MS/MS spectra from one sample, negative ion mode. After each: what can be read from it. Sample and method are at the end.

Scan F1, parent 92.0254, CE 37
65.0145; 100% <C3HN2-> | 92.0255; 17% <precursor> | 64.0066; 2%
Interpretation: Composition C4H2N3-; not identified further. Likely class: Organonitrogen compounds. Possibly formed in the source. Observed at 12.9 min.

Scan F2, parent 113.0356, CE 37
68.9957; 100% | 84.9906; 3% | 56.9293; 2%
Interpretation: Likely formula C4H6N2O2 ([M-H]-, ion C4H5N2O2-). Much of the strong signal is not assigned to this ion. The spectrum may be mixed. Observed at 12.9 min.

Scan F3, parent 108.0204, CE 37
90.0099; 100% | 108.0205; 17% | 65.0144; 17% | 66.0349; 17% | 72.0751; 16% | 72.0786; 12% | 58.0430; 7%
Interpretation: Losses from the precursor: H2O to 90.0099, HNCO to 65.0144. Observed at 13.5 min.

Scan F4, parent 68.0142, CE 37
68.0142; 100% <precursor> | 50.0034; 88% <C3N-> | 65.9986; 3%
Interpretation: Composition C3H2NO-; not identified further. This ion alone may not settle the call. Observed at 13.1 min.

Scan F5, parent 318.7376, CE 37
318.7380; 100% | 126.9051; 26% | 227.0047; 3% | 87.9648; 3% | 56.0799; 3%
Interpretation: Likely inorganic or metal-containing ion. Observed at 12.8 min.

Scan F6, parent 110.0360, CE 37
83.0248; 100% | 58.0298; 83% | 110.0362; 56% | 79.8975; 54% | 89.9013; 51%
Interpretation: Likely formula C4H5N3O ([M-H]-, ion C4H4N3O-). Observed at 12.8 min.

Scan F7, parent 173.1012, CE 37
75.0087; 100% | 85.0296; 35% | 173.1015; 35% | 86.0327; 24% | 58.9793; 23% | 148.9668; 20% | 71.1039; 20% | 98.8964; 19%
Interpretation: Likely formula C8H15NO3 ([M-H]-, ion C8H14NO3-). What was isolated is the M+1 isotope of that ion. Observed at 13.1 min.

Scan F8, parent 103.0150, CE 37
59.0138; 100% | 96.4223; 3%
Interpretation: Composition C2H3N2O3-; not identified further. This ion alone may not settle the call. The spectrum may be mixed. Observed at 13.6 min.

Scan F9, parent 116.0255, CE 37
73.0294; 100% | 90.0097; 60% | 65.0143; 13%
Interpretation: Tentative composition C6H2N3-. Much of the strong signal is not assigned to this ion. The spectrum may be mixed. Observed at 13.6 min.

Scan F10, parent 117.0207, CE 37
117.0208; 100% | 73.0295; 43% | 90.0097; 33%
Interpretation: Likely formula C5H2N4 ([M-H]-, ion C5HN4-). The spectrum may be mixed. Observed at 13.1 min.

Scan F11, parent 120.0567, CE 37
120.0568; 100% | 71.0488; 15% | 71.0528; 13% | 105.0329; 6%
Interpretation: Tentative composition C6H6N3-. Observed at 13.2 min.

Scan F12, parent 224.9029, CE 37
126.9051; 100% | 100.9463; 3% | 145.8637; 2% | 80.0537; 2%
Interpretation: Likely inorganic or metal-containing ion. Observed at 12.9 min.

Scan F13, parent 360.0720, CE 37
134.0473; 100% <C5H4N5- deprotonated adenine> | 360.0722; 61% <precursor> | 78.9590; 21% <O3P- metaphosphate> | 110.9854; 18% <CH4O4P-> | 152.9959; 6% <C3H6O5P- glycerophosphate minus water> | 225.0170; 5% <C6H10O7P- from *C1OC(COP(=O)(O)OC)C(O)C1O> | 107.0362; 2% | 207.0071; 1% | 126.9049; 1% | 155.1013; 1% | 247.8486; 1% | 354.7638; 1% | 95.9293; 1%
Interpretation: [M-H]- of C11H16N5O7P, probably COP(=O)(O)OCC1OC(n2cnc3c(N)ncnc32)C(O)C1O. Observed at 13.1 min.
Possible structures for C11H16N5O7P [M-H]- (probability): COP(=O)(O)OCC1OC(n2cnc3c(N)ncnc32)C(O)C1O, p=0.72; COP(=O)(O)OC1C(CO)OC(n2cnc3c(N)ncnc32)C1O, p=0.03; other, p=0.25

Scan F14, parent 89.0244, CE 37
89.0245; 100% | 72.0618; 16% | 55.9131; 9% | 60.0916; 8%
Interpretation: Tentative composition C3H5O3-. Observed at 12.8 min.

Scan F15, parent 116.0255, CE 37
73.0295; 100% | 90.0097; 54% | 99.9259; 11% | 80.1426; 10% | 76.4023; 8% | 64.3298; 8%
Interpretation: Composition C6H2N3-; not identified further. This scan alone may not settle the call. Much of the strong signal is not assigned to this ion. The spectrum may be mixed. Observed at 13.1 min.

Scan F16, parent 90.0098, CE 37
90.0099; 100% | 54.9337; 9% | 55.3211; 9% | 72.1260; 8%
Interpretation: Composition C4N3-; not identified further. This ion alone may not settle the call. Observed at 13.1 min.

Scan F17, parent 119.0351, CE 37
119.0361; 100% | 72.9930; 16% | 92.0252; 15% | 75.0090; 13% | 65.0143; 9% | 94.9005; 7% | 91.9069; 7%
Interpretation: Composition C4H7O4-; not identified further. Observed at 13.2 min.

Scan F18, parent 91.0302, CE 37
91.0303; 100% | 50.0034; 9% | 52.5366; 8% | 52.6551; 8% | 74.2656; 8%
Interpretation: Composition C5H3N2-; not identified further. This ion alone may not settle the call. The spectrum may be mixed. Observed at 13.3 min.

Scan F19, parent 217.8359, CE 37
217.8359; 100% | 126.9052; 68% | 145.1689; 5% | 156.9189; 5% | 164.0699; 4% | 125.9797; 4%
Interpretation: Likely inorganic or metal-containing ion. Observed at 13.5 min.

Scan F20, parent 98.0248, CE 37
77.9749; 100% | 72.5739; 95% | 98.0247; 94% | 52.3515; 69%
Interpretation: Tentative composition C4H4NO2-. This ion alone may not settle the call. Much of the strong signal is not assigned to this ion. Observed at 13.2 min.

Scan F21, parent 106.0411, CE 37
106.0413; 100% <precursor> | 65.0146; 15% <C3HN2-> | 79.0304; 13% <C4H3N2-> | 59.5942; 3% | 68.2344; 3%
Interpretation: Likely formula C5H5N3 ([M-H]-, ion C5H4N3-). Observed at 13.0 min.

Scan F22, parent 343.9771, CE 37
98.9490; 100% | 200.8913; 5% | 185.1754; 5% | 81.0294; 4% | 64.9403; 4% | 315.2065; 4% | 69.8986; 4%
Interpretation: Likely inorganic or metal-containing ion. Observed at 13.0 min.

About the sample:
Source: Mus musculus
Acquired on: Thermo Q Exactive Plus Orbitrap
Preparation in this study: Hepatocytes extracted on dry ice with 80:20 methanol:water, dried, reconstituted in acetonitrile:methanol:water; mixed mode HILICpak VT50 2D column, Q Exactive Plus, negative ESI, full MS 65-975 m/z.
Study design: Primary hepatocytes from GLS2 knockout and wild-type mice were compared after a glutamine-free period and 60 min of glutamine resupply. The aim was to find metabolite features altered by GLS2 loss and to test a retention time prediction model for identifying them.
Genotype: GLS2 knockout
Treatment: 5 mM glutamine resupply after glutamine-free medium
Material: primary hepatocytes
Time: 60 min after glutamine
Data set: GLS2KO vs WT mouse hepatocytes
